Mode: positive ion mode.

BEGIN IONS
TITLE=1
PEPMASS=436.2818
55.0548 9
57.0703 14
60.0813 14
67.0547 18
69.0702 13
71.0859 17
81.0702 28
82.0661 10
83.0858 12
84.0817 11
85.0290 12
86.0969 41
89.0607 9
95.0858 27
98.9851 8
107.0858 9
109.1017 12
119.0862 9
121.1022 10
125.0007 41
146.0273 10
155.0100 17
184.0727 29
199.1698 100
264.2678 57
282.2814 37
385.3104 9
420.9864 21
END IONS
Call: Tentatively the lipid LPE 16:0 (C21H44NO7P, [M+H-H2O]+). This ion alone may not settle the call.
Fragment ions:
  m/z 55.0548 C4H7+
  m/z 57.0703 C4H9+
  m/z 60.0813 C3H10N+
  m/z 67.0547 C5H7+
  m/z 69.0702 C5H9+
  m/z 71.0859 C5H11+
  m/z 81.0702 C6H9+
  m/z 82.0661 C5H8N+
  m/z 83.0858 C6H11+
  m/z 84.0817 C5H10N+
  m/z 85.0290 C4H5O2+
  m/z 86.0969 C5H12N+
  m/z 95.0858 C7H11+
  m/z 98.9851 H4O4P+
  m/z 107.0858 C8H11+
  m/z 109.1017 C8H13+
  m/z 119.0862 C9H11+
  m/z 121.1022 C9H13+
  m/z 125.0007 C2H6O4P+
  m/z 155.0100 C3H8O5P+
  m/z 199.1698 C12H23O2+

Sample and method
Source given for the study: Rattus norvegicus
Mass spectrometer: Thermo Q Exactive HF-X Orbitrap
Run details: method: positive ion mode, reversed phase HSS T3; chromatography: Reversed phase; ACQUITY UPLC HSS T3 (100 x 2.1mm,1.8um); material: Rat H9C2 cell line
Study: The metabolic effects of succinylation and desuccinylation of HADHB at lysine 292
